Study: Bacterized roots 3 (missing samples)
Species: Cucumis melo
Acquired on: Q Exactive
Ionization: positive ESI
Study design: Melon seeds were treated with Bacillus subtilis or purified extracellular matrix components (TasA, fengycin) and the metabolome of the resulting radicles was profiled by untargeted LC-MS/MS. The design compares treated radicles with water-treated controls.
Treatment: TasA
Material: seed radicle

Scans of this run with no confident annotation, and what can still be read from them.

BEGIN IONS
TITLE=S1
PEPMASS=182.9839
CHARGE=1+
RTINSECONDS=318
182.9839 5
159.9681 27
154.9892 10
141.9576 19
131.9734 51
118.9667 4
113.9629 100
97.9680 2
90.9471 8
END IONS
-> Reads as inorganic or metal-containing ion.

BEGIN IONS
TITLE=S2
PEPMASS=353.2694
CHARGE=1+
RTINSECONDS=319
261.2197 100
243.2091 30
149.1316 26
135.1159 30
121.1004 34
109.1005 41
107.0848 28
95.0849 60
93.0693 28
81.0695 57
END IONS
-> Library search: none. No formula scored well. Small ions: 149.1316 C11H17+, 135.1159 C10H15+, 121.1004 C9H13+, 109.1005 C8H13+, 107.0848 C8H11+, 95.0849 C7H11+, 93.0693 C7H9+, 81.0695 C6H9+.

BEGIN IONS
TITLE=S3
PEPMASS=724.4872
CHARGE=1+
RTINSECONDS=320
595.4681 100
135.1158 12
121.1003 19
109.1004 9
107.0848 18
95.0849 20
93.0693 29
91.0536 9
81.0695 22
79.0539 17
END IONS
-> Tentative composition C40H71NO8P+.
Fragment ions: 135.1158 = C10H15+; 121.1003 = C9H13+; 109.1004 = C8H13+; 107.0848 = C8H11+; 95.0849 = C7H11+; 93.0693 = C7H9+; 91.0536 = C7H7+; 81.0695 = C6H9+; 79.0539 = C6H7+

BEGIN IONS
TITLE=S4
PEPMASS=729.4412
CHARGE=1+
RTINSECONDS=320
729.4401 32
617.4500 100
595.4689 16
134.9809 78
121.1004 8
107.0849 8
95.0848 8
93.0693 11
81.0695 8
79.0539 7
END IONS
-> [M+Na]+ of C40H67O8P; probably CCC=CCC=CCC=CCCCCCCCC(=O)OCC(COP(=O)(O)OC)OC(=O)CCCCCCCC=CCC=CCC=CCC or a near isomer. This scan alone may not settle the call.
Fragment ions: 729.4401 = C40H67NaO8P+ (precursor); 595.4689 = C39H63O4+; 134.9809 = CH5NaO4P+; 121.1004 = C9H13+; 107.0849 = C8H11+; 95.0848 = C7H11+; 93.0693 = C7H9+; 81.0695 = C6H9+; 79.0539 = C6H7+
Structure candidates for C40H67O8P [M+Na]+, most likely first: CCC=CCC=CCC=CCCCCCCCC(=O)OCC(COP(=O)(O)OC)OC(=O)CCCCCCCC=CCC=CCC=CCC 0.42; CCC=CCC=CCC=CCC=CCCCCCCC(=O)OC(COC(=O)CCCCCCCC=CCC=CCCC)COP(=O)(O)OC 0.06; not listed 0.52

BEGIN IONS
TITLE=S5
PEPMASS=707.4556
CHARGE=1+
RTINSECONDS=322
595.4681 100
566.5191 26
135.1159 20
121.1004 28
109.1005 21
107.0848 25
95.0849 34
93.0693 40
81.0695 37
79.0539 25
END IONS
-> Tentative composition C38H69NaO8P+. This ion alone may not settle the call.
Fragment ions: 135.1159 = C10H15+; 121.1004 = C9H13+; 109.1005 = C8H13+; 107.0848 = C8H11+; 95.0849 = C7H11+; 93.0693 = C7H9+; 81.0695 = C6H9+; 79.0539 = C6H7+

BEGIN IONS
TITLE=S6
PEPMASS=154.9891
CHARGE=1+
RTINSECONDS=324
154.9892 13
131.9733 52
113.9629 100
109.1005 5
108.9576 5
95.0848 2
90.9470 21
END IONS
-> Reads as iron adduct ion (FeC4H7N2O+).

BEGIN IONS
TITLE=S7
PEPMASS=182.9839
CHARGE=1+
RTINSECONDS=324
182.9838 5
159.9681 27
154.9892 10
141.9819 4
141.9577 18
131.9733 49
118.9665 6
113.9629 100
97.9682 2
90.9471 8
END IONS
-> Reads as inorganic or metal-containing ion.

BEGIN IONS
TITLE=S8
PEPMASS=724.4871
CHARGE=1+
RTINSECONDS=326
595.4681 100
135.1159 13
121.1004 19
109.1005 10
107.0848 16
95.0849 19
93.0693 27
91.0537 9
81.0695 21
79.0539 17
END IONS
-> Tentative composition C40H71NO8P+.
Fragment ions: 135.1159 = C10H15+; 121.1004 = C9H13+; 109.1005 = C8H13+; 107.0848 = C8H11+; 95.0849 = C7H11+; 93.0693 = C7H9+; 91.0537 = C7H7+; 81.0695 = C6H9+; 79.0539 = C6H7+

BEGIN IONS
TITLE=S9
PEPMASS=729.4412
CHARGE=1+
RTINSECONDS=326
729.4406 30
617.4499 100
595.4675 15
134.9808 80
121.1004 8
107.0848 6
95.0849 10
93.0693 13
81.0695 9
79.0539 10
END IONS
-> [M+Na]+ of C40H67O8P; probably CCC=CCC=CCC=CCCCCCCCC(=O)OCC(COP(=O)(O)OC)OC(=O)CCCCCCCC=CCC=CCC=CCC or a near isomer. This scan alone may not settle the call.
Fragment ions: 729.4406 = C40H67NaO8P+ (precursor); 134.9808 = CH5NaO4P+; 121.1004 = C9H13+; 107.0848 = C8H11+; 95.0849 = C7H11+; 93.0693 = C7H9+; 81.0695 = C6H9+; 79.0539 = C6H7+
Structure candidates for C40H67O8P [M+Na]+, most likely first: CCC=CCC=CCC=CCCCCCCCC(=O)OCC(COP(=O)(O)OC)OC(=O)CCCCCCCC=CCC=CCC=CCC 0.42; CCC=CCC=CCC=CCC=CCCCCCCC(=O)OC(COC(=O)CCCCCCCC=CCC=CCCC)COP(=O)(O)OC 0.06; not listed 0.52

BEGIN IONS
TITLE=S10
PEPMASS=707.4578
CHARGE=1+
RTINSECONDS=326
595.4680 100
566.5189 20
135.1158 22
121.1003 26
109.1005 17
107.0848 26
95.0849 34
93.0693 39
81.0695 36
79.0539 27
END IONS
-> Tentative composition C38H69NaO8P+. This ion alone may not settle the call.
Fragment ions: 135.1158 = C10H15+; 121.1003 = C9H13+; 109.1005 = C8H13+; 107.0848 = C8H11+; 95.0849 = C7H11+; 93.0693 = C7H9+; 81.0695 = C6H9+; 79.0539 = C6H7+

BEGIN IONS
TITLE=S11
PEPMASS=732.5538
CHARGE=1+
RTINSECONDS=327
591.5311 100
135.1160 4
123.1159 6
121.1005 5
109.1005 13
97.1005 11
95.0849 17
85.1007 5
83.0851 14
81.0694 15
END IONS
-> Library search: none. Tentative formulas, best first: C47H74NO5+ (97% of fragment height). Small ions: 123.1159 C9H15+, 121.1005 C9H13+, 109.1005 C8H13+, 97.1005 C7H13+, 95.0849 C7H11+, 83.0851 C6H11+, 81.0694 C6H9+.

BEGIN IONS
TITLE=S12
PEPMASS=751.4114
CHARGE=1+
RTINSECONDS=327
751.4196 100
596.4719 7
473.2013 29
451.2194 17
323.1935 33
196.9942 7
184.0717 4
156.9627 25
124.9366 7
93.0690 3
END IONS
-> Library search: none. No formula scored well. Small ions: 93.0690 C7H9+.

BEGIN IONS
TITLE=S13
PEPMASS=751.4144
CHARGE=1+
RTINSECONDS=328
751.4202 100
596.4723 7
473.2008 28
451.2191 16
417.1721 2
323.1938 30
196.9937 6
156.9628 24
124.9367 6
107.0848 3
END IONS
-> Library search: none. No formula scored well. Small ions: 107.0848 C8H11+.

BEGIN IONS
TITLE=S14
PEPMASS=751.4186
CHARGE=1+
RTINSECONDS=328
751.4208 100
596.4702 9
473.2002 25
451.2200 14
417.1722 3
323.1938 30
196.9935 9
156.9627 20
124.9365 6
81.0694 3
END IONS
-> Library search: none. No formula scored well. Small ions: 81.0694 C6H9+.

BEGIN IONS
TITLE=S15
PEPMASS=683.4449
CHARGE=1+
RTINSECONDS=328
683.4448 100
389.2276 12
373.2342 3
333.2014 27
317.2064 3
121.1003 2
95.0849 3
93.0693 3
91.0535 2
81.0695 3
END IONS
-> Likely formula C39H64O8 ([M+Na]+, ion C39H64NaO8+).
Fragment ions: 683.4448 = C39H64NaO8+ (precursor); 389.2276 = C21H34NaO5+; 333.2014 = C18H30NaO4+; 317.2064 = C18H30NaO3+; 121.1003 = C9H13+; 95.0849 = C7H11+; 93.0693 = C7H9+; 91.0535 = C7H7+; 81.0695 = C6H9+

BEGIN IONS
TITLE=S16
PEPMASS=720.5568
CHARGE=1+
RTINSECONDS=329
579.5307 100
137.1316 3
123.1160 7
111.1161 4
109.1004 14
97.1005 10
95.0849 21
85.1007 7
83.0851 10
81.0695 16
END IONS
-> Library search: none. Tentative formulas, best first: C39H78NO10+ (97% of fragment height). Under C39H78NO10+: peaks explained: 579.5307 C37H71O4+, 123.1160 C9H15+, 111.1161 C8H15+, 109.1004 C8H13+, 97.1005 C7H13+, 95.0849 C7H11+, 85.1007 C6H13+, 83.0851 C6H11+, 81.0695 C6H9+.

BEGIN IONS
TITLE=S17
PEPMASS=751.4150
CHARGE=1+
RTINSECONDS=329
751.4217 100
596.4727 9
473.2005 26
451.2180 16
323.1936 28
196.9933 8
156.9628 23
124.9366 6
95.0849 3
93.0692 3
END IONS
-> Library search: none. No formula scored well. Small ions: 95.0849 C7H11+, 93.0692 C7H9+.

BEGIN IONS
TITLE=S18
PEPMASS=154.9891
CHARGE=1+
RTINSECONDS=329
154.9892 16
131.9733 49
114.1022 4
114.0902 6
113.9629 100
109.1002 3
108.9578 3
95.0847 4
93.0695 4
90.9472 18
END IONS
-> Reads as iron adduct ion (FeC4H7N2O+).

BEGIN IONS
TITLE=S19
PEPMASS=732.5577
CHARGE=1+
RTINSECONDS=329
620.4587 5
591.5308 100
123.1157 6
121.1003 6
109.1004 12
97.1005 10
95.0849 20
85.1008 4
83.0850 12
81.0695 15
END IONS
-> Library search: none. Tentative formulas, best first: C40H78NO10+ (96% of fragment height). Under C40H78NO10+: assigned ions: 591.5308 C38H71O4+, 123.1157 C9H15+, 121.1003 C9H13+, 109.1004 C8H13+, 97.1005 C7H13+, 95.0849 C7H11+, 85.1008 C6H13+, 83.0850 C6H11+, 81.0695 C6H9+.

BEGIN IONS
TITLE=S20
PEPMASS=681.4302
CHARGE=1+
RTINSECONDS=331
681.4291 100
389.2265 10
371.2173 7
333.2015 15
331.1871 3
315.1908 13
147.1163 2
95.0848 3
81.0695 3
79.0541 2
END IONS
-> Tentative composition C39H62NaO8+.
Fragment ions: 681.4291 = C39H62NaO8+ (precursor); 389.2265 = C21H34NaO5+; 371.2173 = C21H32NaO4+; 333.2015 = C18H30NaO4+; 315.1908 = C18H28NaO3+; 147.1163 = C11H15+; 95.0848 = C7H11+; 81.0695 = C6H9+; 79.0541 = C6H7+

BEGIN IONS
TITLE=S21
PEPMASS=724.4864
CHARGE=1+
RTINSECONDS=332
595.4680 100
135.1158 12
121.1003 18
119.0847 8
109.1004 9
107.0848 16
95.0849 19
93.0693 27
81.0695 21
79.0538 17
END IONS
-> Tentative composition C40H71NO8P+.
Fragment ions: 135.1158 = C10H15+; 121.1003 = C9H13+; 119.0847 = C9H11+; 109.1004 = C8H13+; 107.0848 = C8H11+; 95.0849 = C7H11+; 93.0693 = C7H9+; 81.0695 = C6H9+; 79.0538 = C6H7+

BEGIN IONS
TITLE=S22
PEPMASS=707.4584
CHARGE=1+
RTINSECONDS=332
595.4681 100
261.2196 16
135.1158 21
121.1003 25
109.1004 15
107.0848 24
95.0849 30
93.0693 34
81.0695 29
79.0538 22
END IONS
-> Tentative composition C38H69NaO8P+. Class: Glycerophospholipids. This ion alone may not settle the call.
Fragment ions: 261.2196 = C18H29O+; 135.1158 = C10H15+; 121.1003 = C9H13+; 109.1004 = C8H13+; 107.0848 = C8H11+; 95.0849 = C7H11+; 93.0693 = C7H9+; 81.0695 = C6H9+; 79.0538 = C6H7+

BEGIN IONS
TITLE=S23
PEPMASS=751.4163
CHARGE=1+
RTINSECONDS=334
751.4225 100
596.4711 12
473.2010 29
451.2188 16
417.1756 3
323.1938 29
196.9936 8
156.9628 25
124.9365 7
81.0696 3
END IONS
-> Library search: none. No formula scored well. Small ions: 81.0696 C6H9+.

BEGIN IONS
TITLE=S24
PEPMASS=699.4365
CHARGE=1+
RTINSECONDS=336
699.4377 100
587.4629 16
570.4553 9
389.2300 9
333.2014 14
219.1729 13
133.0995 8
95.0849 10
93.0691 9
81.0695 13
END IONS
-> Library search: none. No formula scored well. Small ions: 95.0849 C7H11+, 93.0691 C7H9+, 81.0695 C6H9+.

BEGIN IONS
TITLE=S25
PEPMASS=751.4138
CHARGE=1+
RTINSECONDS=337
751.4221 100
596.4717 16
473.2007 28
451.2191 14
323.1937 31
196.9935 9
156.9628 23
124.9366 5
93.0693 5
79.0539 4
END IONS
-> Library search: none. No formula scored well. Small ions: 93.0693 C7H9+, 79.0539 C6H7+.

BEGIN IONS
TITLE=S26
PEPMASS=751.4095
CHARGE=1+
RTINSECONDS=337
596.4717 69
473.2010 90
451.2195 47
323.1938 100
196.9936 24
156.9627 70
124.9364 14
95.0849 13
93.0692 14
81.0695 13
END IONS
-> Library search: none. No formula scored well. Small ions: 95.0849 C7H11+, 93.0692 C7H9+, 81.0695 C6H9+.

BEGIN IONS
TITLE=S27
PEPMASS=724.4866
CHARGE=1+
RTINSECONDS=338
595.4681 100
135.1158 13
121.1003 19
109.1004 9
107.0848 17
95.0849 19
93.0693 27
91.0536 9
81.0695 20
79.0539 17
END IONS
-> Tentative composition C40H71NO8P+.
Fragment ions: 135.1158 = C10H15+; 121.1003 = C9H13+; 109.1004 = C8H13+; 107.0848 = C8H11+; 95.0849 = C7H11+; 93.0693 = C7H9+; 91.0536 = C7H7+; 81.0695 = C6H9+; 79.0539 = C6H7+

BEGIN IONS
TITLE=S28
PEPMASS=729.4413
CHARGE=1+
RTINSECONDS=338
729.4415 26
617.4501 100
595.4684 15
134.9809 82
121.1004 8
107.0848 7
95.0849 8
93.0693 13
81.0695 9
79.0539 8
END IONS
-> Tentative composition C40H67NaO8P+. This ion alone may not settle the call.
Fragment ions: 729.4415 = C40H67NaO8P+ (precursor); 134.9809 = CH5NaO4P+; 121.1004 = C9H13+; 107.0848 = C8H11+; 95.0849 = C7H11+; 93.0693 = C7H9+; 81.0695 = C6H9+; 79.0539 = C6H7+

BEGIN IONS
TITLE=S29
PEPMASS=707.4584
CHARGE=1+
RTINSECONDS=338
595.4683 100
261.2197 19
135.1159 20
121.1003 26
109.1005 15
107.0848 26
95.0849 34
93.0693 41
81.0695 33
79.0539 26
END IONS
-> Tentative composition C38H69NaO8P+. This ion alone may not settle the call.
Fragment ions: 261.2197 = C18H29O+; 135.1159 = C10H15+; 121.1003 = C9H13+; 109.1005 = C8H13+; 107.0848 = C8H11+; 95.0849 = C7H11+; 93.0693 = C7H9+; 81.0695 = C6H9+; 79.0539 = C6H7+

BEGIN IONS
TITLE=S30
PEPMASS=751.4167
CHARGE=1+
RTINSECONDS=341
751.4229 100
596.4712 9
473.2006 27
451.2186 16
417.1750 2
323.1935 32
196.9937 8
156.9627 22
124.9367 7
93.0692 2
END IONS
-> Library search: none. No formula scored well. Small ions: 93.0692 C7H9+.

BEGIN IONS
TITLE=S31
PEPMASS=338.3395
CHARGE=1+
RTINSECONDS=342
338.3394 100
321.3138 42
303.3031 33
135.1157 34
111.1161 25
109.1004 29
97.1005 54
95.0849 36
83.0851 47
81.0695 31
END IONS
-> Likely formula C22H43NO ([M+H]+, ion C22H44NO+).
Fragment ions: 338.3394 = C22H44NO+ (precursor); 321.3138 = C22H41O+; 303.3031 = C22H39+; 135.1157 = C10H15+; 111.1161 = C8H15+; 109.1004 = C8H13+; 97.1005 = C7H13+; 95.0849 = C7H11+; 83.0851 = C6H11+; 81.0695 = C6H9+

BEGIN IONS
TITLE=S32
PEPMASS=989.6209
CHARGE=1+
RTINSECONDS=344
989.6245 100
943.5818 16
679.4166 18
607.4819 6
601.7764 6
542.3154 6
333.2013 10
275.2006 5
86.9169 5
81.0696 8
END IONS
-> Tentative composition C54H89N2O14+. This scan alone may not settle the call.
Fragment ions: 989.6245 = C54H89N2O14+ (precursor); 943.5818 = C52H83N2O13+; 679.4166 = C41H59O8+; 607.4819 = C39H63N2O3+; 333.2013 = C15H29N2O6+; 81.0696 = C6H9+
Structure candidates for C54H85NO14 [M+NH4]+, most likely first: COC1CC2CCC(C)C(O)(O2)C(=O)C(=O)N2CCCCC2C(=O)OC(C(C)CC2CCC(OCCO)C(OC)C2)CC(=O)C(C)C=C(C)C(O)C(OC)C(=O)C(C)C(C)C(C)C=CC=CC=C1C 0.18; COCCOC1CCC(CC(C)C2CC(=O)C(C)C=C(C)C(O)C(OC)C(=O)C(C)CC(C)C=CC=CC=C(C)C(OC)CC3CCC(C)C(O)(O3)C(=O)C(=O)N3CCCCC3C(=O)O2)CC1OC 0.05; COC1CC2CCC(C)C(O)(O2)C(=O)C(=O)N2CCCCC2C(=O)OC(C(C)CC2CCC(OCCO)C(OC)C2)CC(=O)C(C)C=C(C)C(O)C(OC)C(=O)C(C)CCC(C)C=CC=CC=C1C 0.03; COC1CC2(C)CCC(C)C(O)(O2)C(=O)C(=O)N2CCCCC2C(=O)OC(C(C)CC2CCC(OCCO)C(OC)C2)CC(=O)C(C)C=C(C)C(O)C(OC)C(=O)C(C)CC(C)C=CC=CC=C1C 0.03; COC1CC2CCC(C)C(O)(O2)C(=O)C(=O)N2CCCCC2C(=O)OC(C(C)CC2CCC(OCCO)C(OC)C2)CCC(C)(C=O)C=C(C)C(O)C(OC)C(=O)C(C)CC(C)C=CC=CC=C1C 0.03; not listed 0.68

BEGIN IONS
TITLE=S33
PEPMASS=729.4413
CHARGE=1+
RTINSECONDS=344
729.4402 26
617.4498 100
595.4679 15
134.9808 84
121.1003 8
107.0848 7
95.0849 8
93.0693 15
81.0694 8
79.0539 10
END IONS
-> [M+Na]+ of C40H67O8P; probably CCC=CCC=CCC=CCCCCCCCC(=O)OCC(COP(=O)(O)OC)OC(=O)CCCCCCCC=CCC=CCC=CCC or a near isomer. This ion alone may not settle the call.
Fragment ions: 729.4402 = C40H67NaO8P+ (precursor); 134.9808 = CH5NaO4P+; 121.1003 = C9H13+; 107.0848 = C8H11+; 95.0849 = C7H11+; 93.0693 = C7H9+; 81.0694 = C6H9+; 79.0539 = C6H7+

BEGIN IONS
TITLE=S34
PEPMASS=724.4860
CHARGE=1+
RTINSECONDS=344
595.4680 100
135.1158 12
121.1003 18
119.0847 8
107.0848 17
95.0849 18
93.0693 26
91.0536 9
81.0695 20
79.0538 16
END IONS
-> Tentative composition C40H71NO8P+.
Fragment ions: 135.1158 = C10H15+; 121.1003 = C9H13+; 119.0847 = C9H11+; 107.0848 = C8H11+; 95.0849 = C7H11+; 93.0693 = C7H9+; 91.0536 = C7H7+; 81.0695 = C6H9+; 79.0538 = C6H7+
